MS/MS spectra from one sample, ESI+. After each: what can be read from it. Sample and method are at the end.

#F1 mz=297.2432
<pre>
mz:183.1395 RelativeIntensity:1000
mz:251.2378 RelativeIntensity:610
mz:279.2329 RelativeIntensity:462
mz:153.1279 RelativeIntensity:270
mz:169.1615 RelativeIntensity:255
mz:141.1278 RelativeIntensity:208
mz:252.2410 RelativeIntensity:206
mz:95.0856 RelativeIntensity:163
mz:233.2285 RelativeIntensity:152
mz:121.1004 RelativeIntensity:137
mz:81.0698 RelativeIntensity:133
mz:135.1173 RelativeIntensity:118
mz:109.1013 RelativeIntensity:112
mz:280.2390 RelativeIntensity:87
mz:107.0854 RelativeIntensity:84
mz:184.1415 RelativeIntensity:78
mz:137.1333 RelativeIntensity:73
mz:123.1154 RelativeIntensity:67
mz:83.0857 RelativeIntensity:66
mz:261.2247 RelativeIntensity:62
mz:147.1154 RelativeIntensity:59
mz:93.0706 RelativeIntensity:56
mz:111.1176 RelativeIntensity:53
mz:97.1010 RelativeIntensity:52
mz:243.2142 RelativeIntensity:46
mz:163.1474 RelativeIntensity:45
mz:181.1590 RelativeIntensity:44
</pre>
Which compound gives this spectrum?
Likely formula C18H32O3 ([M+H]+, ion C18H33O3+). Elutes at 295 s.
Peak assignments: 279.2329 = C18H31O2+; 251.2378 = C17H31O+; 181.1590 = C12H21O+; 163.1474 = C12H19+; 153.1279 = C10H17O+; 141.1278 = C9H17O+; 137.1333 = C10H17+; 135.1173 = C10H15+; 121.1004 = C9H13+; 111.1176 = C8H15+; 109.1013 = C8H13+; 107.0854 = C8H11+; 97.1010 = C7H13+; 95.0856 = C7H11+; 93.0706 = C7H9+; 83.0857 = C6H11+; 81.0698 = C6H9+

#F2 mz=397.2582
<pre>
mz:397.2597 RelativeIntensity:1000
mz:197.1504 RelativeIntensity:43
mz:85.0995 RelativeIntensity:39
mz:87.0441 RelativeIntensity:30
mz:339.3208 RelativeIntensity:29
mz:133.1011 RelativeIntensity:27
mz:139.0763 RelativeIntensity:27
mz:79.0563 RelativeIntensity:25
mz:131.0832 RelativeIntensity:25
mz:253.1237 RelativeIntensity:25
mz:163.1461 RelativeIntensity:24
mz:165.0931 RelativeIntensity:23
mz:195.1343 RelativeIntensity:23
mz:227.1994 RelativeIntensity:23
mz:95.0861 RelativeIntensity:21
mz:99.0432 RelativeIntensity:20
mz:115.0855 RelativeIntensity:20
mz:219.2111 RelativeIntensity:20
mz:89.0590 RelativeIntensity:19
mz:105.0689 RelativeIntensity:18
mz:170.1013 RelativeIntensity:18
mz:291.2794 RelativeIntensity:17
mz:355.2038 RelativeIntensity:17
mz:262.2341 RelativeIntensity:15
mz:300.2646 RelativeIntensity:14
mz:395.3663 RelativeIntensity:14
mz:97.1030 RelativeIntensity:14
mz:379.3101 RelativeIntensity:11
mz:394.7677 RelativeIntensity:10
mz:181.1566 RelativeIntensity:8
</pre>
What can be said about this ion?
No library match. Formula: undetermined. Fragments with one fitting formula: 139.0763 C8H11O2+, 133.1011 C10H13+, 95.0861 C7H11+, 89.0590 C4H9O2+, 87.0441 C4H7O2+. Commonly read as 89.0590 (polyethylene glycol unit), though other structures fit. Elutes at 326 s.

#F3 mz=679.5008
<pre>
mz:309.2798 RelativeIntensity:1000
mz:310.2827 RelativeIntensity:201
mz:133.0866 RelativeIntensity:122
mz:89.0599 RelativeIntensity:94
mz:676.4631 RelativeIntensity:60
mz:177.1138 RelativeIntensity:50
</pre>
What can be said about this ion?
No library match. Formula: undetermined. Fragments with one fitting formula: 133.0866 C6H13O3+, 89.0599 C4H9O2+. Elutes at 353 s.

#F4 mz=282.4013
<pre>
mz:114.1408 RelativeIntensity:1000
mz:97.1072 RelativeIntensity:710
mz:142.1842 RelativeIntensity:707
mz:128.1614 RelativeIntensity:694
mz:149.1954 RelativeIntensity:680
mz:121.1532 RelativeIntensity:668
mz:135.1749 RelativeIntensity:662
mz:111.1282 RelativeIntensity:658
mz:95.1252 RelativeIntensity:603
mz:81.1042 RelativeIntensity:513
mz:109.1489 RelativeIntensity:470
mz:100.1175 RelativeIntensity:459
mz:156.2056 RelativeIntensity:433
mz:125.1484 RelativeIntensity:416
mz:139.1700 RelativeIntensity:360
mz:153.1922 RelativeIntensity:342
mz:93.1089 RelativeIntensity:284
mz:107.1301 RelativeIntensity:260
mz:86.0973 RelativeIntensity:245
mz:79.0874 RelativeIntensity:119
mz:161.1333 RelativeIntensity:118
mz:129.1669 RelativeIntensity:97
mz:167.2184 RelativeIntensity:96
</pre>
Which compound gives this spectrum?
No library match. Formula: undetermined. Elutes at 359 s.

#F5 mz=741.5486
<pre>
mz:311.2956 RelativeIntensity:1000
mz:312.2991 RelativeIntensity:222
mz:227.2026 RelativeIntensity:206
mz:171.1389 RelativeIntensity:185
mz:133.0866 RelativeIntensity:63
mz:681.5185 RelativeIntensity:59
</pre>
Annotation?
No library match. Formula: undetermined. Fragments with one fitting formula: 171.1389 C10H19O2+, 133.0866 C6H13O3+. Elutes at 384 s.

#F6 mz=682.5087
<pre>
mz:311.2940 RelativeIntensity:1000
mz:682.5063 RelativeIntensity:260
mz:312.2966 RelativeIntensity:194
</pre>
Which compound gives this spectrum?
Best ion formula, uncertain: C35H72NO11+. Elutes at 409 s.
Peak assignments: 682.5063 = C35H72NO11+ (precursor); 311.2940 = C20H39O2+
Candidates for C35H68O11 [M+NH4]+, with the chance of each: CCCCCCCCCCCCCCCCCC(=O)OCCOCCOCCOCCOCCOCCOCCOCC(=O)OC, p=12%; CCCCCCCCCCCCCCCCCC(=O)OCCOCCOCCOCCOCCOCCOCCOCCC(=O)O, p=6%; CCCCCCCCCCCCCCCCCC(=O)OCCOCCOCCOCCOCCOCCOCCOCCOC=O (in silico), p=5%; other, p=77%

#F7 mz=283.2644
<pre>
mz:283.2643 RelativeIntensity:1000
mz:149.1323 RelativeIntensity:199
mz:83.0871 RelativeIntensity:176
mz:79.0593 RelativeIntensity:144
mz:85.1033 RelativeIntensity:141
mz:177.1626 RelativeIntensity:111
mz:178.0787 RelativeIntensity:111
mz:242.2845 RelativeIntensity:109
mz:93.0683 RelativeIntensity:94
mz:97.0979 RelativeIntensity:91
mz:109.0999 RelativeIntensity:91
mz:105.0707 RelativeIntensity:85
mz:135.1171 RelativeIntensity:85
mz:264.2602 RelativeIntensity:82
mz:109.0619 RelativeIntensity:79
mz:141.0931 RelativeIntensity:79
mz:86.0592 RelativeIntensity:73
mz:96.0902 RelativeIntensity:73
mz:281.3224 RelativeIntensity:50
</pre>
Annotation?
Best ion formula, uncertain: C18H35O2+. This scan alone may not settle the call. Elutes at 425 s.

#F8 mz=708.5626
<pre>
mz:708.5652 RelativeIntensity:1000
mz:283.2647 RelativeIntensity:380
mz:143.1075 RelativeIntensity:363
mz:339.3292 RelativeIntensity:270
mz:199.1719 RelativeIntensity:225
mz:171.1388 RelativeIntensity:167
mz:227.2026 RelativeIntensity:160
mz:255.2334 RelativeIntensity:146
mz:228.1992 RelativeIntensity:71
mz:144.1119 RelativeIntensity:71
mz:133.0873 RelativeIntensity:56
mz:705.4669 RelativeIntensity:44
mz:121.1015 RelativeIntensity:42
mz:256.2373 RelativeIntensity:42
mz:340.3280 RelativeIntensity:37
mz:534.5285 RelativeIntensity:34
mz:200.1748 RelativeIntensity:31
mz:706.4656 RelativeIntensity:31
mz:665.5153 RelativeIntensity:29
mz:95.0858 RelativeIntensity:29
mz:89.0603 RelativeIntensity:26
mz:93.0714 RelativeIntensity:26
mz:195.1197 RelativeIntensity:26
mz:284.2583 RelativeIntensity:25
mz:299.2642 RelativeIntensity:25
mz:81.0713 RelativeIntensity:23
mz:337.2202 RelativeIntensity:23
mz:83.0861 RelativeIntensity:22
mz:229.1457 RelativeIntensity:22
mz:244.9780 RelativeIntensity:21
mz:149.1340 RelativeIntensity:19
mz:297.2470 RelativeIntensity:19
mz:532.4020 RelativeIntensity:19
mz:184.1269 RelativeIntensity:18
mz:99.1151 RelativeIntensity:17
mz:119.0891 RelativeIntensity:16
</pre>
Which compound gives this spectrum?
Best ion formula, uncertain: C38H78NO10+. Another ion of the same compound would help confirm this. Elutes at 426 s.
Peak assignments: 708.5652 = C38H78NO10+ (precursor); 534.5285 = C35H68NO2+; 337.2202 = C16H33O7+; 284.2583 = C17H34NO2+; 283.2647 = C18H35O2+; 255.2334 = C16H31O2+; 171.1388 = C10H19O2+; 143.1075 = C8H15O2+; 121.1015 = C9H13+; 95.0858 = C7H11+; 83.0861 = C6H11+

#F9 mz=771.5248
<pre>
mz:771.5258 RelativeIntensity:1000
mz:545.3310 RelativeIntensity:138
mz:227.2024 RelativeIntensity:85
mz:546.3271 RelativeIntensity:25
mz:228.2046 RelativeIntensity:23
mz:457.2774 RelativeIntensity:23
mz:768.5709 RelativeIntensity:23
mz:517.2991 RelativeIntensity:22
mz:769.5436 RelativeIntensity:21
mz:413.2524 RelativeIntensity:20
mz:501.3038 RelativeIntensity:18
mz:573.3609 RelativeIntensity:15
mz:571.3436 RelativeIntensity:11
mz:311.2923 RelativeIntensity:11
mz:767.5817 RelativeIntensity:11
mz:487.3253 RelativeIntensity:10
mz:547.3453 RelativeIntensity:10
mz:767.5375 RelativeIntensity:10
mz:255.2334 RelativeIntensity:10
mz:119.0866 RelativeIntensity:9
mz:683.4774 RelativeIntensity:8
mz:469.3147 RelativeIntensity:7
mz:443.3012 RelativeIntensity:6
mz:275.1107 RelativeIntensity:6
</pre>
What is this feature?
Best ion formula, uncertain: C40H76NaO12+. Elutes at 446 s.
Peak assignments: 771.5258 = C40H76NaO12+ (precursor); 683.4774 = C38H67O10+; 571.3436 = C28H52NaO10+; 275.1107 = C10H20NaO7+; 255.2334 = C16H31O2+; 227.2024 = C14H27O2+; 119.0866 = C9H11+

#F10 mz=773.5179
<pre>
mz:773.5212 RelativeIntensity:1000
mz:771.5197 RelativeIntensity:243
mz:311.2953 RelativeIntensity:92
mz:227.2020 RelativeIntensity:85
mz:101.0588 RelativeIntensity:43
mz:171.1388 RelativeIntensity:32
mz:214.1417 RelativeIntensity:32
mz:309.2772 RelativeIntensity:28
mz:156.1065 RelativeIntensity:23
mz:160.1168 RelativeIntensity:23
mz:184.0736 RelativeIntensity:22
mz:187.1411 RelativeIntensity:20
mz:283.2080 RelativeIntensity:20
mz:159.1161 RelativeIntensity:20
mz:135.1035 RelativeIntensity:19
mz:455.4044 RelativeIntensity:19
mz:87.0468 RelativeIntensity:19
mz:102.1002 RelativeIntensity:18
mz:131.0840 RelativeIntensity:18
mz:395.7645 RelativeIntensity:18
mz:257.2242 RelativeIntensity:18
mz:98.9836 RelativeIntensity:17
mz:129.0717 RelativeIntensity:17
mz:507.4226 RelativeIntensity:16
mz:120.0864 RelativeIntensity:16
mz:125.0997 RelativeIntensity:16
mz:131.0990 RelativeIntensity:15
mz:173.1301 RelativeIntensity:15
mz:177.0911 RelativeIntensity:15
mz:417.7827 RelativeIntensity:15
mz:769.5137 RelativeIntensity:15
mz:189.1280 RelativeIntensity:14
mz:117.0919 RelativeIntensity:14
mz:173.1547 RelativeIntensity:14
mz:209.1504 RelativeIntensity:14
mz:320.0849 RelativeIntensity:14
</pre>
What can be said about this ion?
Best ion formula, uncertain: C40H78KO11+. Another ion of the same compound would help confirm this. Elutes at 451 s.
Peak assignments: 455.4044 = C30H56K+; 311.2953 = C20H39O2+; 309.2772 = C20H37O2+; 227.2020 = C14H27O2+; 189.1280 = C13H17O+; 177.0911 = C11H13O2+; 173.1547 = C10H21O2+; 171.1388 = C10H19O2+; 159.1161 = C12H15+; 117.0919 = C6H13O2+; 101.0588 = C5H9O2+; 98.9836 = C2H4KO2+

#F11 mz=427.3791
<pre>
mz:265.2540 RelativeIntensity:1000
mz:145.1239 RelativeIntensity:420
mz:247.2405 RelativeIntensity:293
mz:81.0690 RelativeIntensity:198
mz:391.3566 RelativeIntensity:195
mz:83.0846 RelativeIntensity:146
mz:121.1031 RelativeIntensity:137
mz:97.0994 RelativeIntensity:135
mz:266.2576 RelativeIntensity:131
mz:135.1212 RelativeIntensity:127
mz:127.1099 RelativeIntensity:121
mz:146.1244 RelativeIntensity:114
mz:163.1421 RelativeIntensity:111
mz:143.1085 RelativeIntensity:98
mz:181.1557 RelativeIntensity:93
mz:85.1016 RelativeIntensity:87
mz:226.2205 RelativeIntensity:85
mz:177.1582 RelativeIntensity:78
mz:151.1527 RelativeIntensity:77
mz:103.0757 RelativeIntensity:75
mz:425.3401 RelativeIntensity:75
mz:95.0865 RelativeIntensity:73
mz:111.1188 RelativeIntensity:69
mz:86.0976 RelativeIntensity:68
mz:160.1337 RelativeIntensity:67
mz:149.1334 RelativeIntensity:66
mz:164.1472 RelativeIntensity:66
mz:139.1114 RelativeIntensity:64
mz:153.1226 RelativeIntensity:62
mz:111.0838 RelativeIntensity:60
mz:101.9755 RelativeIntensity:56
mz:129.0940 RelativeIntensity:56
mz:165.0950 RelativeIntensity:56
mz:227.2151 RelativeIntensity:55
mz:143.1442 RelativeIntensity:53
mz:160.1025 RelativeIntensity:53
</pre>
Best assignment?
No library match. Formula: undetermined. Precursor loses 2 H2O to 391.3566. Fragments with one fitting formula: 160.1337 C8H18NO2+, 149.1334 C11H17+, 143.1442 C9H19O+, 95.0865 C7H11+, 86.0976 C5H12N+, 85.1016 C6H13+, 83.0846 C6H11+. Elutes at 463 s.

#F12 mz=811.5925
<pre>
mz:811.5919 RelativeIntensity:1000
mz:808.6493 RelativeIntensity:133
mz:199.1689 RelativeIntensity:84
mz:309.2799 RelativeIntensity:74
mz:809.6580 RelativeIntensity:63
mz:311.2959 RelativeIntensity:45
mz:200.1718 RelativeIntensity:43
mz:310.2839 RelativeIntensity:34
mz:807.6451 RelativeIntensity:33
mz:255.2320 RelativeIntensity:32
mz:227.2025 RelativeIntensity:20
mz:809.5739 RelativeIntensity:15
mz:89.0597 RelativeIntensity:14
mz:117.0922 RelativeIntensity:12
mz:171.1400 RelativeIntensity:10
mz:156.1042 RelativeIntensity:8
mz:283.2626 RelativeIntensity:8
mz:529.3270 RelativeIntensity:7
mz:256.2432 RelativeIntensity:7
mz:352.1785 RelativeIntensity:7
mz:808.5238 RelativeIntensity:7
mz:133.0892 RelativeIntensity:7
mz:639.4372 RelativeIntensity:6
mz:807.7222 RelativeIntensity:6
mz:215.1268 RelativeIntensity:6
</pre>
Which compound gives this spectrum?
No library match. Formula: undetermined. Fragments with one fitting formula: 117.0922 C6H13O2+, 89.0597 C4H9O2+. Elutes at 485 s.

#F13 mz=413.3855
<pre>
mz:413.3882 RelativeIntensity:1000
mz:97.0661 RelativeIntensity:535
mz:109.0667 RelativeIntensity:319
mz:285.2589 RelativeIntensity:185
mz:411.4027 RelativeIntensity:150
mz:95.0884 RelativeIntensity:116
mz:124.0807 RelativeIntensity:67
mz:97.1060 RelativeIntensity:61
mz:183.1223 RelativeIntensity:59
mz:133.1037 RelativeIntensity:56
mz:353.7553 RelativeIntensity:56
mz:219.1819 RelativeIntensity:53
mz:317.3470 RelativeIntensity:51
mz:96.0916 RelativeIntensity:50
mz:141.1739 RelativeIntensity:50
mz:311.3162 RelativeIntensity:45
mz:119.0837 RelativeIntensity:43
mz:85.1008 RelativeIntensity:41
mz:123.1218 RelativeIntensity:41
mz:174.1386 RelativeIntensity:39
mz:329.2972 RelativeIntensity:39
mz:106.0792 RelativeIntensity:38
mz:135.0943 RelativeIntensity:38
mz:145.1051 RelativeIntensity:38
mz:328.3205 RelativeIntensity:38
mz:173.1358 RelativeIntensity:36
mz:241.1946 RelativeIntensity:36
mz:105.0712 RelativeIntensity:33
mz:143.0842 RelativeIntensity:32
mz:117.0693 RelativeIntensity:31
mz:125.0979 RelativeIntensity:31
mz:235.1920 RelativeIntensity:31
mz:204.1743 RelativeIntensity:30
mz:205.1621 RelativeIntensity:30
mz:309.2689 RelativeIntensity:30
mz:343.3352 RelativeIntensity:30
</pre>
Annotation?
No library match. Formula: undetermined. Fragments with one fitting formula: 117.0693 C9H9+, 85.1008 C6H13+. Elutes at 553 s.

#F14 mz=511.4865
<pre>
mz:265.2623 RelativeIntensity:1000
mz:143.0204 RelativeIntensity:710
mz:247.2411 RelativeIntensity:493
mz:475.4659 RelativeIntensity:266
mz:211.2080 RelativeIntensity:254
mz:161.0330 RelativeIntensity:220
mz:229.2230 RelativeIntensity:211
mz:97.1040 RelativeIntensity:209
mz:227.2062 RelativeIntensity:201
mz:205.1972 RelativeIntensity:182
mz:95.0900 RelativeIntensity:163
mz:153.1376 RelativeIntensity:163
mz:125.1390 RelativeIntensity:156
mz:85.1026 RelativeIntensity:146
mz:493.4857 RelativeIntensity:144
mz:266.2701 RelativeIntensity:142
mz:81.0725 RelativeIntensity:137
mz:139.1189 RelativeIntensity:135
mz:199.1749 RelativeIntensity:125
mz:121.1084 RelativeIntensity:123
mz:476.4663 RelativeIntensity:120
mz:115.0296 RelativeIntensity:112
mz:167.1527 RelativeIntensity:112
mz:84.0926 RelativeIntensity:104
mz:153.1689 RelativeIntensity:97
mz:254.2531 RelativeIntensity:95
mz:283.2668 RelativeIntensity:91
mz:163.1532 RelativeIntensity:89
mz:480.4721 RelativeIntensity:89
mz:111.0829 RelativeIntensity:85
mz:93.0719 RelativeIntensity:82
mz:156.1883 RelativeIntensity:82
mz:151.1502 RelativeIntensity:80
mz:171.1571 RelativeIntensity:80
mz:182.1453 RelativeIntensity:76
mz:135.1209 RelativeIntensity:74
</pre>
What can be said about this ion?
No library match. Formula: undetermined. Precursor loses 2 H2O to 475.4659. Elutes at 557 s.

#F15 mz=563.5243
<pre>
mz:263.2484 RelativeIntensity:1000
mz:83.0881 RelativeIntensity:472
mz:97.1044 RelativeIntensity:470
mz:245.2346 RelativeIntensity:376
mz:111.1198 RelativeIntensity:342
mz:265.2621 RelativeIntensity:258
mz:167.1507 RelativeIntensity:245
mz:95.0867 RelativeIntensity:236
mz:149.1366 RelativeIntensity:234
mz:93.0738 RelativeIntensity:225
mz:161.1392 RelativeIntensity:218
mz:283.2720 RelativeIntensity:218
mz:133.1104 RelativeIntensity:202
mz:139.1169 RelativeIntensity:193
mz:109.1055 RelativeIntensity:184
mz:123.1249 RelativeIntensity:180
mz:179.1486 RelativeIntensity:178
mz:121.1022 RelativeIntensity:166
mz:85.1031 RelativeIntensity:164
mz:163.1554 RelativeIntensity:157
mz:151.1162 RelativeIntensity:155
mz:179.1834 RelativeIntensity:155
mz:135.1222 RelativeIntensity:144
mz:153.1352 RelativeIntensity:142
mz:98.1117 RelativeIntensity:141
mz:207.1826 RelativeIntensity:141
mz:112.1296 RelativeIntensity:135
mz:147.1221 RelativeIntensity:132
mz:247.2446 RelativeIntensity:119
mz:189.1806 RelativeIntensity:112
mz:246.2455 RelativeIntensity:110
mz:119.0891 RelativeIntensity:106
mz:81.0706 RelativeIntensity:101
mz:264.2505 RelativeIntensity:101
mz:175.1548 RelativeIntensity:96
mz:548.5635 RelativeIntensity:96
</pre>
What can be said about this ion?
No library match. Formula: undetermined. Fragments with one fitting formula: 163.1554 C6H19N4O+, 161.1392 C6H17N4O+, 121.1022 C9H13+, 95.0867 C7H11+, 81.0706 C6H9+. Elutes at 559 s.

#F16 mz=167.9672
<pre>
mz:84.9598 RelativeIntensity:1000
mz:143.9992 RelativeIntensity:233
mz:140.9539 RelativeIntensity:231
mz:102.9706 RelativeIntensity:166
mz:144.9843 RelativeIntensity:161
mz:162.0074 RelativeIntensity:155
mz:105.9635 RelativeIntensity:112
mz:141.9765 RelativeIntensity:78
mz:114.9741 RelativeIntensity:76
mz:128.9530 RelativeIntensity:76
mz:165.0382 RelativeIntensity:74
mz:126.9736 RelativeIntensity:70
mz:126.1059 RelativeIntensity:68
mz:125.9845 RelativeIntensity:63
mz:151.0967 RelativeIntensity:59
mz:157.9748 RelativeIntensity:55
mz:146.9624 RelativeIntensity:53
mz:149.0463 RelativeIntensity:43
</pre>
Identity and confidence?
Reads as inorganic or metal-containing ion. This scan alone may not settle the call. Elutes at 632 s.

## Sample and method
Sample origin: Homo sapiens
Acquired on: maXis
Extract: 90% ethanol
Material: feces (swab extract)
Study: AMG 500 09202016
